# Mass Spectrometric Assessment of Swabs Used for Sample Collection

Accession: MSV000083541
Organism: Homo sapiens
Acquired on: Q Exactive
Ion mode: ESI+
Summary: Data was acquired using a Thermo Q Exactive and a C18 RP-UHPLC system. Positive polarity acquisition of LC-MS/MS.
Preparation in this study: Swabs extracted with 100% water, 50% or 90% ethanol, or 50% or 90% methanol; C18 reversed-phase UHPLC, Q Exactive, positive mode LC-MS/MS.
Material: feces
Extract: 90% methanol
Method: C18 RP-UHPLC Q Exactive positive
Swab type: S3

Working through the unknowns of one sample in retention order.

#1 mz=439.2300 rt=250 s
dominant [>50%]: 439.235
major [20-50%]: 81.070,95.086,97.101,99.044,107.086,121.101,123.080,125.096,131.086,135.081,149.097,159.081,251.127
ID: By mass alone: 149.097 C10H13O+, 135.081 C9H11O+, 131.086 C10H11+, 123.080 C8H11O+, 107.086 C8H11+, 99.044 C5H7O2+, 97.101 C7H13+, 95.086 C7H11+, 81.070 C6H9+. Formula candidates: C21H36NaO8+ 0.28.

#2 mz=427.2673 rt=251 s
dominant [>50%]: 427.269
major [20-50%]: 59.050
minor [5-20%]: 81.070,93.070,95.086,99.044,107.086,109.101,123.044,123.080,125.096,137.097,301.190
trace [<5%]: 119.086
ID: By mass alone: 137.097 C9H13O+, 123.080 C8H11O+, 123.044 C7H7O2+, 119.086 C9H11+, 109.101 C8H13+, 107.086 C8H11+, 99.044 C5H7O2+, 95.086 C7H11+, 93.070 C7H9+, 81.070 C6H9+, 59.050 C3H7O+. Formula candidates: C23H39O7+ 0.11. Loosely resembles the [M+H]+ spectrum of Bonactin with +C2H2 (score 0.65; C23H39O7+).

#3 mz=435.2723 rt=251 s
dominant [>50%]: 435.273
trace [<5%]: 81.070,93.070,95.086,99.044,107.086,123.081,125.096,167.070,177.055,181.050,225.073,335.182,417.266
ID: By mass alone: 123.081 C8H11O+, 107.086 C8H11+, 99.044 C5H7O2+, 95.086 C7H11+, 93.070 C7H9+, 81.070 C6H9+. Formula candidates: C23H40NaO6+ 0.09.

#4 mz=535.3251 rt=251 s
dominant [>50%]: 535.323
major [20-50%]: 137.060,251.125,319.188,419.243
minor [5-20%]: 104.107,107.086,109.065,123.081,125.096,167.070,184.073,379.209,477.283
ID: By mass alone: 137.060 C8H9O2+, 123.081 C8H11O+, 109.065 C7H9O+, 107.086 C8H11+, 104.107 C5H14NO+. Commonly read as 104.107 (choline), though other structures fit.

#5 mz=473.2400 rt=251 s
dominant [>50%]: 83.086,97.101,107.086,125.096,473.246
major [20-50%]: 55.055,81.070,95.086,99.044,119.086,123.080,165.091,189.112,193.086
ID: By mass alone: 123.080 C8H11O+, 119.086 C9H11+, 107.086 C8H11+, 99.044 C5H7O2+, 97.101 C7H13+, 95.086 C7H11+, 83.086 C6H11+, 81.070 C6H9+, 55.055 C4H7+.

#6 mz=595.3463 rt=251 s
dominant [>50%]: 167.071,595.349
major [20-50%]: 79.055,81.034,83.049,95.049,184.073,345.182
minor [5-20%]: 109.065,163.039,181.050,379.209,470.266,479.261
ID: By mass alone: 109.065 C7H9O+, 95.049 C6H7O+, 83.049 C5H7O+, 81.034 C5H5O+, 79.055 C6H7+.

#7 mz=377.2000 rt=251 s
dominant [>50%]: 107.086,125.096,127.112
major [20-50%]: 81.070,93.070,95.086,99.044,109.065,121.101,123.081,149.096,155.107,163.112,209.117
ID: By mass alone: 163.112 C11H15O+, 155.107 C9H15O2+, 149.096 C10H13O+, 127.112 C8H15O+, 123.081 C8H11O+, 109.065 C7H9O+, 107.086 C8H11+, 99.044 C5H7O2+, 95.086 C7H11+, 93.070 C7H9+, 81.070 C6H9+. Formula candidates: C19H29N4O2S+ 0.10.

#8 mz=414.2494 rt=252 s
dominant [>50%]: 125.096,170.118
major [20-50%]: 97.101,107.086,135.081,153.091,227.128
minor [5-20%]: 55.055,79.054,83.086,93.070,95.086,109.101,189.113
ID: Ion formula probably C21H36NO7+. Another ion of the same compound would help confirm this. Estimated probability 0.59.
Assigned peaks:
- 55.055 C4H7+
- 79.054 C6H7+
- 83.086 C6H11+
- 93.070 C7H9+
- 95.086 C7H11+
- 97.101 C7H13+
- 107.086 C8H11+
- 109.101 C8H13+
- 135.081 C9H11O+
- 153.091 C9H13O2+
- 170.118 C9H16NO2+
- 189.113 C9H17O4+
- 227.128 C12H19O4+

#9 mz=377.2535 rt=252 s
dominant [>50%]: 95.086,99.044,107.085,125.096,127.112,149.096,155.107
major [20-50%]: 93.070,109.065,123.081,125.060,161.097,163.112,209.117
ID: Formula candidates: C19H37O7+ 0.82. The first would be C19H36O7 as [M+H]+. Assuming C19H37O7+: fragments: 163.112 C11H15O+, 161.097 C11H13O+, 155.107 C9H15O2+, 149.096 C10H13O+, 127.112 C8H15O+, 125.060 C7H9O2+, 123.081 C8H11O+, 109.065 C7H9O+, 107.085 C8H11+, 99.044 C5H7O2+, 95.086 C7H11+, 93.070 C7H9+.

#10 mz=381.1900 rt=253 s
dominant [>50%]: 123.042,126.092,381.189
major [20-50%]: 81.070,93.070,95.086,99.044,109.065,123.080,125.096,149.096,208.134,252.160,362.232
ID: By mass alone: 149.096 C10H13O+, 126.092 C7H12NO+, 123.080 C8H11O+, 109.065 C7H9O+, 99.044 C5H7O2+, 95.086 C7H11+, 93.070 C7H9+, 81.070 C6H9+.

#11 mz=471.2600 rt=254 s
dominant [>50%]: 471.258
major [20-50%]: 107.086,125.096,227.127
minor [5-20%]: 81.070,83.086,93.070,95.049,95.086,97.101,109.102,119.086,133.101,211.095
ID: Ion formula probably C24H39O9+. Estimated probability 0.88.
Assigned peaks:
- 81.070 C6H9+
- 83.086 C6H11+
- 93.070 C7H9+
- 95.049 C6H7O+
- 95.086 C7H11+
- 97.101 C7H13+
- 107.086 C8H11+
- 109.102 C8H13+
- 119.086 C9H11+
- 471.258 C24H39O9+ (precursor)

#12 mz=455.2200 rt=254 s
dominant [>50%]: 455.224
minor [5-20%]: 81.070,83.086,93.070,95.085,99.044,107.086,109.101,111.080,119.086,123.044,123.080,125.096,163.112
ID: By mass alone: 163.112 C11H15O+, 123.080 C8H11O+, 119.086 C9H11+, 111.080 C7H11O+, 109.101 C8H13+, 107.086 C8H11+, 99.044 C5H7O2+, 95.085 C7H11+, 93.070 C7H9+, 83.086 C6H11+, 81.070 C6H9+.

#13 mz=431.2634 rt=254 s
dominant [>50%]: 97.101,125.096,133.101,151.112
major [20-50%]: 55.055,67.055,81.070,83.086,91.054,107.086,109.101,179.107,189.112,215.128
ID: Likely formula C22H38O8 ([M+H]+, ion C22H39O8+). Estimated probability 0.81.
Assigned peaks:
- 55.055 C4H7+
- 67.055 C5H7+
- 81.070 C6H9+
- 83.086 C6H11+
- 91.054 C7H7+
- 97.101 C7H13+
- 107.086 C8H11+
- 109.101 C8H13+
- 151.112 C10H15O+
- 179.107 C11H15O2+
- 189.112 C9H17O4+
- 215.128 C11H19O4+

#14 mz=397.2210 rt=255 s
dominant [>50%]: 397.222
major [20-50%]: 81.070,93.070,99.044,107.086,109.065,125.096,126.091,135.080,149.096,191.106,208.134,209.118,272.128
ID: By mass alone: 149.096 C10H13O+, 135.080 C9H11O+, 126.091 C7H12NO+, 109.065 C7H9O+, 107.086 C8H11+, 99.044 C5H7O2+, 93.070 C7H9+, 81.070 C6H9+.

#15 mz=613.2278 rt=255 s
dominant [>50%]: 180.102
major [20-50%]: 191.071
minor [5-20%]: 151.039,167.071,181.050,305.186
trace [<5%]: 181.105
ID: Ion formula probably C32H37O12+. Some main peaks are unassigned, so the spectrum may be mixed.

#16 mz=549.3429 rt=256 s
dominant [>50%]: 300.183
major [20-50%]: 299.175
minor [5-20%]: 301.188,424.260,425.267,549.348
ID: Formula candidates: C32H45N4O4+ 0.13.

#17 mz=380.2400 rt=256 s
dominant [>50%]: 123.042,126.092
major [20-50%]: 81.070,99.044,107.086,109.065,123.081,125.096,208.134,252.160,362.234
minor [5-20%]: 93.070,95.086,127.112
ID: By mass alone: 127.112 C8H15O+, 126.092 C7H12NO+, 123.081 C8H11O+, 109.065 C7H9O+, 107.086 C8H11+, 99.044 C5H7O2+, 95.086 C7H11+, 93.070 C7H9+, 81.070 C6H9+.

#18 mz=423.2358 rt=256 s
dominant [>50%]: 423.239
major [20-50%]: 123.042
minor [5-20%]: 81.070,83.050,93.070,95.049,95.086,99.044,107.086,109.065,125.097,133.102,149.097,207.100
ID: By mass alone: 149.097 C10H13O+, 109.065 C7H9O+, 107.086 C8H11+, 99.044 C5H7O2+, 95.086 C7H11+, 95.049 C6H7O+, 93.070 C7H9+, 83.050 C5H7O+, 81.070 C6H9+. Formula candidates: C21H36NaO7+ 0.09.

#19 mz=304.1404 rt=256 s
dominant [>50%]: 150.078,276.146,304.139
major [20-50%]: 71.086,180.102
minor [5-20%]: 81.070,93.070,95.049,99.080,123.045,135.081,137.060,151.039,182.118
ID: Ion formula probably C14H18N5O3+. Estimated probability 0.86.
Assigned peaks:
- 71.086 C5H11+
- 81.070 C6H9+
- 93.070 C7H9+
- 95.049 C6H7O+
- 99.080 C6H11O+
- 123.045 C7H7O2+
- 135.081 C9H11O+
- 137.060 C8H9O2+
- 150.078 C6H8N5+
- 151.039 C8H7O3+
- 180.102 C10H14NO2+
- 182.118 C10H16NO2+
- 276.146 C13H18N5O2+
- 304.139 C14H18N5O3+ (precursor)

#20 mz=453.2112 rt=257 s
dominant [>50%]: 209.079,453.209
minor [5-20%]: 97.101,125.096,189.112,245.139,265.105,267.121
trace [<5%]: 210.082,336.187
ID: Likely formula C21H34O9 ([M+Na]+, ion C21H34NaO9+). Estimated probability 0.88.
Assigned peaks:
- 97.101 C7H13+
- 189.112 C9H17O4+
- 209.079 C9H14NaO4+
- 245.139 C12H21O5+
- 265.105 C12H18NaO5+
- 267.121 C12H20NaO5+
- 453.209 C21H34NaO9+ (precursor)

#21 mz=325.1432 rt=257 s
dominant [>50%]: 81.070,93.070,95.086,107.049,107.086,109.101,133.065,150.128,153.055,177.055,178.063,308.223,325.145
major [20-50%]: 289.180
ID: Composition C20H21O4+; not identified further. A better scan would help confirm this. Estimated probability 0.93.
Assigned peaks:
- 81.070 C6H9+
- 93.070 C7H9+
- 95.086 C7H11+
- 107.049 C7H7O+
- 107.086 C8H11+
- 109.101 C8H13+
- 133.065 C9H9O+
- 153.055 C8H9O3+
- 177.055 C10H9O3+
- 178.063 C10H10O3+•
- 325.145 C20H21O4+ (precursor)

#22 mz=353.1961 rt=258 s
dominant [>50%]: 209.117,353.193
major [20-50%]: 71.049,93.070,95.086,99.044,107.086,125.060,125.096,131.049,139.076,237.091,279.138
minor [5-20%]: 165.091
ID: Formula candidates: C19H29O6+ 0.82. Assuming C19H29O6+: peaks explained: 237.091 C16H13O2+, 209.117 C12H17O3+, 165.091 C10H13O2+, 139.076 C8H11O2+, 131.049 C9H7O+, 125.060 C7H9O2+, 107.086 C8H11+, 99.044 C5H7O2+, 95.086 C7H11+, 93.070 C7H9+, 71.049 C4H7O+.

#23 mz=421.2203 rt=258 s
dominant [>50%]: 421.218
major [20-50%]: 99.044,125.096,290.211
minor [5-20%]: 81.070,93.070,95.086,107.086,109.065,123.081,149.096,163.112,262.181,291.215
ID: By mass alone: 163.112 C11H15O+, 149.096 C10H13O+, 123.081 C8H11O+, 109.065 C7H9O+, 107.086 C8H11+, 99.044 C5H7O2+, 95.086 C7H11+, 93.070 C7H9+, 81.070 C6H9+.

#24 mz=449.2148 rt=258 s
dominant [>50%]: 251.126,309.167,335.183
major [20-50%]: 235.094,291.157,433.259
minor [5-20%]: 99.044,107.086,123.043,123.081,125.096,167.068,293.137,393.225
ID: By mass alone: 123.081 C8H11O+, 107.086 C8H11+, 99.044 C5H7O2+. Formula candidates: C22H34NaO8+ 0.16.

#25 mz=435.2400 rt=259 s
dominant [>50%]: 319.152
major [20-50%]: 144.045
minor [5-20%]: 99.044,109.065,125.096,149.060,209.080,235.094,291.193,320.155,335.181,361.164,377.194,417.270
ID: By mass alone: 109.065 C7H9O+, 99.044 C5H7O2+.

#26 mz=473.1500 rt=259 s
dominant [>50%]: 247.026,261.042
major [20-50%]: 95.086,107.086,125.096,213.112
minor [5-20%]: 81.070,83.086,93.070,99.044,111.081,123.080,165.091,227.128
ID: By mass alone: 123.080 C8H11O+, 111.081 C7H11O+, 107.086 C8H11+, 99.044 C5H7O2+, 95.086 C7H11+, 93.070 C7H9+, 83.086 C6H11+, 81.070 C6H9+. Formula candidates: C30H21N2O4+ 0.42.

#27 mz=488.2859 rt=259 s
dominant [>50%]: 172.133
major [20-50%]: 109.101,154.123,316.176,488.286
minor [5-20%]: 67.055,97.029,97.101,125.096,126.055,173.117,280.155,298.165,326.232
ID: Losses from the precursor: C6H10O5 to 326.232. Formula candidates: C24H42NO9+ 0.73; C25H46NO4S2+ 0.16. Assuming C24H42NO9+: assigned ions: 326.232 C18H32NO4+, 316.176 C15H26NO6+, 298.165 C15H24NO5+, 280.155 C15H22NO4+, 173.117 C9H17O3+, 172.133 C9H18NO2+, 154.123 C9H16NO+, 109.101 C8H13+, 97.101 C7H13+, 97.029 C5H5O2+, 67.055 C5H7+.

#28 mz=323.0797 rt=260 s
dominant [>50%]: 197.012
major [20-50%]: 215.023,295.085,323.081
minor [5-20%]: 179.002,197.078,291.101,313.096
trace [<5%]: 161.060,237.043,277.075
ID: Likely metal adduct ion. Estimated probability 0.71.

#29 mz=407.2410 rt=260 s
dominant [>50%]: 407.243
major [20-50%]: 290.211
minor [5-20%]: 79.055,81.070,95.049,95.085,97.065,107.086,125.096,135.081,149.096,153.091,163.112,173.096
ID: By mass alone: 163.112 C11H15O+, 153.091 C9H13O2+, 149.096 C10H13O+, 135.081 C9H11O+, 107.086 C8H11+, 97.065 C6H9O+, 95.085 C7H11+, 95.049 C6H7O+, 81.070 C6H9+, 79.055 C6H7+.
